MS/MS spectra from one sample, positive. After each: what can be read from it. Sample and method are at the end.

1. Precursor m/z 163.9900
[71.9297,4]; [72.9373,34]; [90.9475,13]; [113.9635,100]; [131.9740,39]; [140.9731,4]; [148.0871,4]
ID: Likely inorganic or metal-containing ion. Retention time: 8.8 min.

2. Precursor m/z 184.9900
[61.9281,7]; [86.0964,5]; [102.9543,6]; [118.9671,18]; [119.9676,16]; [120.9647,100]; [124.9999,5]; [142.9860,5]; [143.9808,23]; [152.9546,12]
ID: Likely inorganic or metal-containing ion. Retention time: 8.6 min.

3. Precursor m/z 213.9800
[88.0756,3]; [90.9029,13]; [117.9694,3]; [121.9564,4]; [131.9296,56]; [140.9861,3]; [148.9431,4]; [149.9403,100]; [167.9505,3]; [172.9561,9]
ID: Likely inorganic or metal-containing ion. Retention time: 8.9 min.

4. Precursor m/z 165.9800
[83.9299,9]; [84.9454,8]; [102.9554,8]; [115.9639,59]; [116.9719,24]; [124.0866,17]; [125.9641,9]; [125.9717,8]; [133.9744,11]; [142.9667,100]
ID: Likely inorganic or metal-containing ion. Retention time: 8.7 min.

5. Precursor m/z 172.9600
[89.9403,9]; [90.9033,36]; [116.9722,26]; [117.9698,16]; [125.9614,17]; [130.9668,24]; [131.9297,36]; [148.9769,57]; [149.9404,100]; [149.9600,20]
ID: Likely inorganic or metal-containing ion. Retention time: 8.9 min.

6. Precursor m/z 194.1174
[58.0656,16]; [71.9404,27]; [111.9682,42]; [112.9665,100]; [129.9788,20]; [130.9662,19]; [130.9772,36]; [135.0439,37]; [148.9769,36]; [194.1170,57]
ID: Tentative composition C11H16NO2+. Much of the strong signal is not assigned to this ion. Retention time: 8.7 min.

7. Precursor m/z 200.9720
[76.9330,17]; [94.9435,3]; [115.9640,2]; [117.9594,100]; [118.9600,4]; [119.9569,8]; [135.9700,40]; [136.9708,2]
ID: Likely inorganic or metal-containing ion. Retention time: 8.4 min.

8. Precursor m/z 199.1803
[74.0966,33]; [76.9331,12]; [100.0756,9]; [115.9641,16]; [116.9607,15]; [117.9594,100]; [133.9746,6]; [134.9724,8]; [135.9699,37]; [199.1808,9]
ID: Ion C11H23N2O+, likely [M+H]+ of C11H22N2O; structure open. Much of the strong signal is not assigned to this ion. Retention time: 8.3 min.

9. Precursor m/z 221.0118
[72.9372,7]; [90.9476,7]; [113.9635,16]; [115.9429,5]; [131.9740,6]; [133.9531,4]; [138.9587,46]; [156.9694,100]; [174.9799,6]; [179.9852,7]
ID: Likely inorganic or metal-containing ion. Retention time: 8.5 min.

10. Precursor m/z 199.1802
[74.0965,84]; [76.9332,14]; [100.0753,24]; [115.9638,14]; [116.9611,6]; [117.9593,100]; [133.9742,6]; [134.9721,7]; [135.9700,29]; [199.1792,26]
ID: Ion C11H23N2O+, likely [M+H]+ of C11H22N2O; structure open. Much of the strong signal is not assigned to this ion. Retention time: 8.8 min.

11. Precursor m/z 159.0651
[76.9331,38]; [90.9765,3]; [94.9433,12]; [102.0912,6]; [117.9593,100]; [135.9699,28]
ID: Likely inorganic or metal-containing ion. Retention time: 8.7 min.

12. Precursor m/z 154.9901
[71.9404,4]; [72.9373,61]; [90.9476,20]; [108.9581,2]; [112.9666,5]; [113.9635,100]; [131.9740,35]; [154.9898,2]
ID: Likely inorganic or metal-containing ion. Retention time: 8.9 min.

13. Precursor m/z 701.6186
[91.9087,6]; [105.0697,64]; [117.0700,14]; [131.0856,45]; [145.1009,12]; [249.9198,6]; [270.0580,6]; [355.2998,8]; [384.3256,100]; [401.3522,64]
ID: [M+H]+ of C44H80N2O4; a weak lead is CCCCCCC(O)CCCCCCCCCCC(=O)NCc1cccc(CNC(=O)CCCCCCCCCCC(O)CCCCCC)c1 or something close to it. Retention time: 8.8 min.
Peaks:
- 401.3522: C26H45N2O+
- 384.3256: C26H42NO+
- 355.2998: C25H39O+
- 145.1009: C11H13+
- 131.0856: C10H11+
- 117.0700: C9H9+
- 105.0697: C8H9+
Candidates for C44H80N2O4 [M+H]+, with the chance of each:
- CCCCCCC(O)CCCCCCCCCCC(=O)NCc1cccc(CNC(=O)CCCCCCCCCCC(O)CCCCCC)c1 0.52
- none of these 0.48

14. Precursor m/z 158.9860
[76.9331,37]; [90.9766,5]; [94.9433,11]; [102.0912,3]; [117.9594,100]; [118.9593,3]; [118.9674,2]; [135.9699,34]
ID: Likely inorganic or metal-containing ion. Retention time: 8.7 min.

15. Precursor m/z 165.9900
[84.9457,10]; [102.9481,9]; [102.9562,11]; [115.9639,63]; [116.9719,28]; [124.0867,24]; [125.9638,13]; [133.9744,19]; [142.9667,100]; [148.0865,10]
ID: Likely inorganic or metal-containing ion. Retention time: 8.8 min.

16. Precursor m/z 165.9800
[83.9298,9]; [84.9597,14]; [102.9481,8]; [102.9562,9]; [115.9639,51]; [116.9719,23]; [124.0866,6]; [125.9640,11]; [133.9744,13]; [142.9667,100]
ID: Likely inorganic or metal-containing ion. Retention time: 8.2 min.

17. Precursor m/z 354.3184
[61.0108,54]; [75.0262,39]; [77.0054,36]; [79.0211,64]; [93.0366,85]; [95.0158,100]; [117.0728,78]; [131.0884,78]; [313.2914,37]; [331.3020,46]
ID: Not annotated. Retention time: 8.7 min.

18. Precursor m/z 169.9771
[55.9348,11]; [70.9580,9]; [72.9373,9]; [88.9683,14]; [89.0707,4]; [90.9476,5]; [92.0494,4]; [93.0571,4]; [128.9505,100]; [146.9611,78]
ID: Likely inorganic or metal-containing ion. Retention time: 8.5 min.

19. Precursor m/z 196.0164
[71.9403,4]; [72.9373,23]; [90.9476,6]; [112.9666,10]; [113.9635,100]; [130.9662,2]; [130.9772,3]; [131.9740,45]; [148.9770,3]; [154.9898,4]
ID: Likely inorganic or metal-containing ion. Retention time: 8.4 min.

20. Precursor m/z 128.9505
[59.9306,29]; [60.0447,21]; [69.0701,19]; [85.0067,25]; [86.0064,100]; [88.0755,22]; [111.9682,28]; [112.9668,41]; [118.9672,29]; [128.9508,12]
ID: Likely inorganic or metal-containing ion. A better scan would help confirm this. Retention time: 8.8 min.

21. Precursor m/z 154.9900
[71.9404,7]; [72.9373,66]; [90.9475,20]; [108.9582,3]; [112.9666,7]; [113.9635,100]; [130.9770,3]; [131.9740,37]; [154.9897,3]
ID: Likely inorganic or metal-containing ion. Retention time: 8.4 min.

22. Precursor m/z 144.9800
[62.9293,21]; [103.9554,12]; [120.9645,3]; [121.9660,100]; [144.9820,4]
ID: Likely inorganic or metal-containing ion. A better scan would help confirm this. Retention time: 8.4 min.

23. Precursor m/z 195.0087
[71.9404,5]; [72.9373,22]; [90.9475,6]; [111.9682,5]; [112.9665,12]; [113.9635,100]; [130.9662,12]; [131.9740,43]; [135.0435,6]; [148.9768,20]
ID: Likely inorganic or metal-containing ion. Retention time: 9.0 min.

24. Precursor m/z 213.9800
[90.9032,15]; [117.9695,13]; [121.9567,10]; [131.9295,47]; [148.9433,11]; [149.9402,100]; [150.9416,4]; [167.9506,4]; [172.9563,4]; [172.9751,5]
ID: Likely inorganic or metal-containing ion. Retention time: 8.3 min.

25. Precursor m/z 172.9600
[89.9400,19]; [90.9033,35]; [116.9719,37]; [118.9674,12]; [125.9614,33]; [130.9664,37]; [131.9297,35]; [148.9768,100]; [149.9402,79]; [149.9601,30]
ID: Likely inorganic or metal-containing ion. Retention time: 8.4 min.

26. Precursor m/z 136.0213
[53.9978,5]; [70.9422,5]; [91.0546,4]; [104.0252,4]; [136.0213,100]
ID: Tentative composition C7H6NS+. Retention time: 8.3 min.

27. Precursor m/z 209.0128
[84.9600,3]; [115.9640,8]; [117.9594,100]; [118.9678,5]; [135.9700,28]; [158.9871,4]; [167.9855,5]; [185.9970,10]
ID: Likely inorganic or metal-containing ion. Retention time: 8.3 min.

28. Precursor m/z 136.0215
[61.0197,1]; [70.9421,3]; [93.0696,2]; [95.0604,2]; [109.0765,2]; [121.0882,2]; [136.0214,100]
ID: Likely inorganic or metal-containing ion. A better scan would help confirm this. Retention time: 8.8 min.

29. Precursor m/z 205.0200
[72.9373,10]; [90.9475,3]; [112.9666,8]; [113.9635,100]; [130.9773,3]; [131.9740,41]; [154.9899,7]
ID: Likely inorganic or metal-containing ion. Retention time: 8.3 min.

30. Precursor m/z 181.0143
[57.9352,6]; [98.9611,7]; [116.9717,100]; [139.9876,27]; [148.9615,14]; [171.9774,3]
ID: Likely inorganic or metal-containing ion. Retention time: 8.9 min.

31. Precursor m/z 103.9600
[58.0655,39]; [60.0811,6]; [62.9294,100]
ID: Likely inorganic or metal-containing ion. A better scan would help confirm this. Retention time: 8.6 min.

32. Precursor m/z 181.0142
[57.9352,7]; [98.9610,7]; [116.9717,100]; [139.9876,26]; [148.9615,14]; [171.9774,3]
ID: Likely inorganic or metal-containing ion. Retention time: 8.4 min.

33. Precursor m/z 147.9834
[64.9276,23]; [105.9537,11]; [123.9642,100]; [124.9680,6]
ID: Likely inorganic or metal-containing ion. Retention time: 8.9 min.

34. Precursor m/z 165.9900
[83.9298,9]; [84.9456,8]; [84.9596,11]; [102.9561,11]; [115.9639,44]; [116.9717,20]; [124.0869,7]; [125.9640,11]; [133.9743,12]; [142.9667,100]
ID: Likely inorganic or metal-containing ion. Retention time: 8.3 min.

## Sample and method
Species: Mus musculus
Mass spectrometer: Q Exactive
Sex: female
Material: uterus
Method: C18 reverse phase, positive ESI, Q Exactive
Extract: methanol-water (1:1)
Dataset: ABX 3D Mouse Plates 17-21
Keywords: Antibiotics, mouse models
Repository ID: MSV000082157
